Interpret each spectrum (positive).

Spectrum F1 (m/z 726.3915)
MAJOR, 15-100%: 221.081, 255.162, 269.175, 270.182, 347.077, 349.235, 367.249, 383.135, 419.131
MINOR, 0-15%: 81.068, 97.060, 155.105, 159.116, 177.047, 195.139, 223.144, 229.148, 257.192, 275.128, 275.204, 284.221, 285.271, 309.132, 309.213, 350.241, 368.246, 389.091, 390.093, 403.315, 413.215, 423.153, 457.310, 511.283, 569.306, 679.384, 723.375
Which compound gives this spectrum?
Best ion formula, uncertain: C33H60NO16+. Confidence 0.58. RT = 257 s.
Annotated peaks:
413.215: C21H33O8+
389.091: C12H21O14+
383.135: C21H21NO6+•
349.235: C21H33O4+
309.132: C16H21O6+
284.221: C16H30NO3+
275.128: C16H19O4+
269.175: C15H25O4+
255.162: C17H21NO+•
221.081: C12H13O4+
195.139: C12H19O2+
159.116: C12H15+
155.105: C9H15O2+

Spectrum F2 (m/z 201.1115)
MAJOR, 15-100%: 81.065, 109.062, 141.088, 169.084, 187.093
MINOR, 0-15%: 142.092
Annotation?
Ion formula C10H17O4+; adduct and structure open. This scan alone may not settle the call. Some main peaks are unassigned, so the spectrum may be mixed. RT = 272 s

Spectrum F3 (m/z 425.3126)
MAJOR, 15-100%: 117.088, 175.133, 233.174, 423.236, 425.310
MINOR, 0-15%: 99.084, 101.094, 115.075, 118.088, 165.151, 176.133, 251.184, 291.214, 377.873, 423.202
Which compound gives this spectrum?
Best ion formula, uncertain: C21H45O8+. This scan alone may not settle the call. RT = 254 s

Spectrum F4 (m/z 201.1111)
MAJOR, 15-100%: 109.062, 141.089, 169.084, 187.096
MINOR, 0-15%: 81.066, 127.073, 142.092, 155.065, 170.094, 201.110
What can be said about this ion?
Best ion formula, uncertain: C10H17O4+. This scan alone may not settle the call. Some main peaks are unassigned, so the spectrum may be mixed. RT = 273 s

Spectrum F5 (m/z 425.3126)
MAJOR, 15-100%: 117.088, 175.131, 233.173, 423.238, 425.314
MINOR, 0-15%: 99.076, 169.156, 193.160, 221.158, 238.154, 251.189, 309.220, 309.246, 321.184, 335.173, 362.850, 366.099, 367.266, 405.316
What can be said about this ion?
Best ion formula, uncertain: C21H45O8+. This scan alone may not settle the call. Some main peaks are unassigned, so the spectrum may be mixed. RT = 254 s

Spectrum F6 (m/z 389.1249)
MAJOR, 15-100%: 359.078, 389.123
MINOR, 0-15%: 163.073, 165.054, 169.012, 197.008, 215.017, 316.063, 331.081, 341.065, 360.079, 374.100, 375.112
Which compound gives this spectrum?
Ion formula C20H21O8+; adduct and structure open. This scan alone may not settle the call. RT = 264 s

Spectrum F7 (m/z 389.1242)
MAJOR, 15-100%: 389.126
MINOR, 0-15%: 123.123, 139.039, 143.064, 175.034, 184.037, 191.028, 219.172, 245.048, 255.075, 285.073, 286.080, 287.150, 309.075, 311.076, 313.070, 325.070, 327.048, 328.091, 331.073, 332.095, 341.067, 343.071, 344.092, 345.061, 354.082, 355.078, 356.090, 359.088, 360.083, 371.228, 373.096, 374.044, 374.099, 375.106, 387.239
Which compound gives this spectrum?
Neutral losses: C6H6 to 311.076. Fragments with one fitting formula: 139.039 C7H7O3+. Formula: undetermined. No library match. RT = 254 s

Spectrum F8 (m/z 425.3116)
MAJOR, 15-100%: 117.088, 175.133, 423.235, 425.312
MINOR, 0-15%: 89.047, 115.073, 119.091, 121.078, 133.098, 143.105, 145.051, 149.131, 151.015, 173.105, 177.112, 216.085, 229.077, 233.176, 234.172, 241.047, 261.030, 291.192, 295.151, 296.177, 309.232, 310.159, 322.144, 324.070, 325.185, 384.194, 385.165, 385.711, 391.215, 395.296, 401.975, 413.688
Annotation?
Best ion formula, uncertain: C21H45O8+. This scan alone may not settle the call. Some main peaks are unassigned, so the spectrum may be mixed. RT = 259 s

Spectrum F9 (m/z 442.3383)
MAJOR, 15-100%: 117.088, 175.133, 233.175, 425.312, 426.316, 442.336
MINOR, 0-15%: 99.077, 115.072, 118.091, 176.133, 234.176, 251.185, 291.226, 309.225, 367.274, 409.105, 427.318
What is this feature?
Best ion formula, uncertain: C21H48NO8+. This ion alone may not settle the call. Confidence 0.69. RT = 253 s.
Annotated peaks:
442.336: precursor
425.312: C21H45O8+ loss of NH3
309.225: C15H33O6+
251.185: C12H27O5+
233.175: C12H25O4+
175.133: C9H19O3+

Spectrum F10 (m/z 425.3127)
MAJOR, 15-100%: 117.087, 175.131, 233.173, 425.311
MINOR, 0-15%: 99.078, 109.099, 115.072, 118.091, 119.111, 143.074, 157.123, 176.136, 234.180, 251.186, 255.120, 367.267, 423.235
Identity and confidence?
Best ion formula, uncertain: C21H45O8+. This scan alone may not settle the call. RT = 256 s

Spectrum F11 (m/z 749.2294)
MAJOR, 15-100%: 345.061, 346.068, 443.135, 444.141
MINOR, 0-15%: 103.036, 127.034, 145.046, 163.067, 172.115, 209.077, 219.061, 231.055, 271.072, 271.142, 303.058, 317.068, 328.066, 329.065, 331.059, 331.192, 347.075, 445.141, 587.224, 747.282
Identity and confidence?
Best ion formula, uncertain: C35H41O18+. Confidence 0.81. RT = 260 s.
Annotated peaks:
443.135: C16H27O14+
347.075: C17H15O8+
346.068: C17H14O8+•
345.061: C17H13O8+

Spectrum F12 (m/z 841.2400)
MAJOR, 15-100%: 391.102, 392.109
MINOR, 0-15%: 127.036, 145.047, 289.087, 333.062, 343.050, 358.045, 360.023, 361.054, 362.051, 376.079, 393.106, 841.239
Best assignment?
Best ion formula, uncertain: C37H45O22+. Confidence 0.81. RT = 251 s.
Annotated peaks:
841.239: precursor
392.109: C19H20O9+•
391.102: C19H19O9+
361.054: C17H13O9+
333.062: C16H13O8+

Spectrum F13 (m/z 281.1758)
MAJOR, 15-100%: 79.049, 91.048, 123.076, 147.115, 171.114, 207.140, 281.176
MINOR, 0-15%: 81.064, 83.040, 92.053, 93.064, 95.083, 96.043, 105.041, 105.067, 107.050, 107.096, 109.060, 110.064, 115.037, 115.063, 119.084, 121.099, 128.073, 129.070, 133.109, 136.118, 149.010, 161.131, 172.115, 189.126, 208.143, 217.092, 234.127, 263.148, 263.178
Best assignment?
Ion formula C16H25O4+; adduct and structure open. Some main peaks are unassigned, so the spectrum may be mixed. RT = 266 s

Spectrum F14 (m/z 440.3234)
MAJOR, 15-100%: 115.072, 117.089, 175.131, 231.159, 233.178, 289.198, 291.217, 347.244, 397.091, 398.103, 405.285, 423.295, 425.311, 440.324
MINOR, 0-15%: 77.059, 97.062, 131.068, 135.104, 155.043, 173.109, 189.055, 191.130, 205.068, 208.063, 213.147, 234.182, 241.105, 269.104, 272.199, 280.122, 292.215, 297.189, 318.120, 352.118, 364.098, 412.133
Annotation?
Neutral losses: NH3 to 423.295, H2O + NH3 to 405.285. Fragments with one fitting formula: 77.059 C3H9O2+. Formula: undetermined. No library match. RT = 264 s

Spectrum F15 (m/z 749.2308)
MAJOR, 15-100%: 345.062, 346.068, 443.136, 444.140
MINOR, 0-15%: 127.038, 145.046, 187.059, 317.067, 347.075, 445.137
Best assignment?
Best ion formula, uncertain: C33H42NaO18+. This scan alone may not settle the call. Confidence 0.59. RT = 261 s.
Annotated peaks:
347.075: C17H15O8+
346.068: C17H14O8+•
345.062: C8H18NaO13+
145.046: C4H10NaO4+
127.038: C6H7O3+

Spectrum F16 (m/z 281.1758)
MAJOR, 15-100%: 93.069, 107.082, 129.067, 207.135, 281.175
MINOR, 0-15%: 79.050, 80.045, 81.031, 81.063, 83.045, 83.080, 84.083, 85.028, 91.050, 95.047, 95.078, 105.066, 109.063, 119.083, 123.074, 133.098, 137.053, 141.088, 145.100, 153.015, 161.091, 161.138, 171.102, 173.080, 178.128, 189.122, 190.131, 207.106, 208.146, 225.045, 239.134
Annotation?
Best ion formula, uncertain: C16H25O4+. Some main peaks are unassigned, so the spectrum may be mixed. RT = 268 s

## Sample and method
Species: Citrus sinensis
Acquired on: maXis 4G
Sample: material: leaf; extract: ethanol (100%)
Dataset: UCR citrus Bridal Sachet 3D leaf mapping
